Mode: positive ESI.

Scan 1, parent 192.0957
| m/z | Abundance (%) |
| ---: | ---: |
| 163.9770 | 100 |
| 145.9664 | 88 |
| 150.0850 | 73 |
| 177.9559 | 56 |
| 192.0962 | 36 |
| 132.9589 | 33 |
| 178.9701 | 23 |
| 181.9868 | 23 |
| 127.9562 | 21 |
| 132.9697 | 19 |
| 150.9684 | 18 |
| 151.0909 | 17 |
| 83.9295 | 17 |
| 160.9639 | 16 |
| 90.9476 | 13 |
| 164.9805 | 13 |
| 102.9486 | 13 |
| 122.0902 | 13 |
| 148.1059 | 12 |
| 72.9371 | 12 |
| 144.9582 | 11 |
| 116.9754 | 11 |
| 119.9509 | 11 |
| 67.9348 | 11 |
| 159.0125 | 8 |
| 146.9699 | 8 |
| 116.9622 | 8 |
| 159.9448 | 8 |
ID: Precursor loses C2H2O to 150.0850, CO2 to 148.1059. No confident formula. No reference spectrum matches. Retention 4.8 min.

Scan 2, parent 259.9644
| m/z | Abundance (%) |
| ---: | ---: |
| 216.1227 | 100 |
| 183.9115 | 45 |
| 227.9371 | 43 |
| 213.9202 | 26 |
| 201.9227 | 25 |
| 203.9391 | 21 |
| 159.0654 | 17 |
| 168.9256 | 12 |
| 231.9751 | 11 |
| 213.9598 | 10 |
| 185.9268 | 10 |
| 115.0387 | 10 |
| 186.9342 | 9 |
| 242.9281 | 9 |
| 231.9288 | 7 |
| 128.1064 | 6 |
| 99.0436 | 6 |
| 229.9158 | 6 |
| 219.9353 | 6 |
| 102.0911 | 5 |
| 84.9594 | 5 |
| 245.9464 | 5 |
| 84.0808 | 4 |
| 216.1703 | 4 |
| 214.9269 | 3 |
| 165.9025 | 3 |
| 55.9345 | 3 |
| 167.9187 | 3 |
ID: Reads as inorganic or metal-containing ion. Estimated probability 0.80. Retention 4.8 min.

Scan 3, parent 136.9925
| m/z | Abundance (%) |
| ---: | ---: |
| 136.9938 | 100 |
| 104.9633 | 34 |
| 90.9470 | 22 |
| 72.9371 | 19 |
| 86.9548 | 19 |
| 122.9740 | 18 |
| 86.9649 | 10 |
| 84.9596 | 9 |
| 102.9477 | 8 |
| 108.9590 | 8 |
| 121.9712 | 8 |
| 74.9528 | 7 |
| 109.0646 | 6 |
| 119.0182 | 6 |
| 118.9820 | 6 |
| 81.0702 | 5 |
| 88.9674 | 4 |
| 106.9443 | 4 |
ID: Reads as inorganic or metal-containing ion. Estimated probability 0.80. Retention 4.8 min.

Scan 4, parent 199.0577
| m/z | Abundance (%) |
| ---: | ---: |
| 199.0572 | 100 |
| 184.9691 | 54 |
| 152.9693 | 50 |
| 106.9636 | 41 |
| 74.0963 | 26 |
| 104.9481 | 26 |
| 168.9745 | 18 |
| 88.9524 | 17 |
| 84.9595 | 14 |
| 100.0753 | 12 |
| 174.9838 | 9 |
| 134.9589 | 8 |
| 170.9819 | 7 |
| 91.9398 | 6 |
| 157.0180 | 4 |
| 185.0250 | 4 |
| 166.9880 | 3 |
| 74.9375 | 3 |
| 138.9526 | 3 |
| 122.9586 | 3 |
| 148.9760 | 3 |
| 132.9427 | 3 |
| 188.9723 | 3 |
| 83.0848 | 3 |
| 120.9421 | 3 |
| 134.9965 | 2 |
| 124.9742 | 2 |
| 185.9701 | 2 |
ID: No confident formula. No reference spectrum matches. Retention 4.8 min.

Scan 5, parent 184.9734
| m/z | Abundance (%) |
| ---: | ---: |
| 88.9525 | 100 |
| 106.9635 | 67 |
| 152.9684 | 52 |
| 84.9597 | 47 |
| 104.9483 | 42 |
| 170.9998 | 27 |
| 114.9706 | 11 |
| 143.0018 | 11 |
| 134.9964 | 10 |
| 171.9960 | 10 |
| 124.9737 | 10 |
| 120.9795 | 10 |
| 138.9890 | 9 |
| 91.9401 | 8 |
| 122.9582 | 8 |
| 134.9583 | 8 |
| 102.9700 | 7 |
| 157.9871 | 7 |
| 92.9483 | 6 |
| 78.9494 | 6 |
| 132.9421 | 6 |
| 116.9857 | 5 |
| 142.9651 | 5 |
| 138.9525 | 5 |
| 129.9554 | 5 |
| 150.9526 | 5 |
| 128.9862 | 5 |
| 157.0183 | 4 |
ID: Reads as inorganic or metal-containing ion. Estimated probability 0.80. Retention 4.8 min.

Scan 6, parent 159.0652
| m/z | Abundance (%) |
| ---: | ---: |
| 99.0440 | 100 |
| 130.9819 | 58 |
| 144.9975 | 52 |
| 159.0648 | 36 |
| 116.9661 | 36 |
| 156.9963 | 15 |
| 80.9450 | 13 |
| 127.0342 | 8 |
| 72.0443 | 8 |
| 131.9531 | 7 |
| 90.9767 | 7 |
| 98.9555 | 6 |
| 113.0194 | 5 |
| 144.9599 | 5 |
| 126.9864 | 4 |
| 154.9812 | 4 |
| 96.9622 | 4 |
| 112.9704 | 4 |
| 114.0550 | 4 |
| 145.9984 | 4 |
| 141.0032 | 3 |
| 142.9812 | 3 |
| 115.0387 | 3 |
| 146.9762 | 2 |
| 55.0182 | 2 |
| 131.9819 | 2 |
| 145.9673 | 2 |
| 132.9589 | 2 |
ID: The ion is C7H11O4+. Possibly formed in the source. Retention 4.8 min.

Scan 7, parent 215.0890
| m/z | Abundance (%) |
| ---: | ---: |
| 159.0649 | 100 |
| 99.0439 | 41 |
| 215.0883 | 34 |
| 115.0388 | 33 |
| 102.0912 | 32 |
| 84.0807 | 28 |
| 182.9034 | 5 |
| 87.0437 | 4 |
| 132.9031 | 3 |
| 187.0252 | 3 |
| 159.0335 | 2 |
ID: No confident formula. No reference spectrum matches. Retention 4.8 min.

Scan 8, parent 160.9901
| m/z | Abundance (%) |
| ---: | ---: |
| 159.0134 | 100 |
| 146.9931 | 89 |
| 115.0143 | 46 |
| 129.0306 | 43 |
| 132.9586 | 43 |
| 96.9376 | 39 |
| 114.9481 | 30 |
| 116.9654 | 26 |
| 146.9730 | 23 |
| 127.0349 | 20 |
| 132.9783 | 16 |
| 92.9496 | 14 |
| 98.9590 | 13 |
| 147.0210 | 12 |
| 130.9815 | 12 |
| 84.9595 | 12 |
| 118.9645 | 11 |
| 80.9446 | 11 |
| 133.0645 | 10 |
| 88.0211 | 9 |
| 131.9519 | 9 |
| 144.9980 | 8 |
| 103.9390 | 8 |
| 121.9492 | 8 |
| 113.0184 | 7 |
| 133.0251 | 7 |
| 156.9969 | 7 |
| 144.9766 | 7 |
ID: Precursor loses C2H4 to 132.9586, C2H6O to 114.9481. No confident formula. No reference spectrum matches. Retention 4.8 min.

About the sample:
Organism listed for the study: Mus musculus
Mass spectrometer: Q Exactive HF
Data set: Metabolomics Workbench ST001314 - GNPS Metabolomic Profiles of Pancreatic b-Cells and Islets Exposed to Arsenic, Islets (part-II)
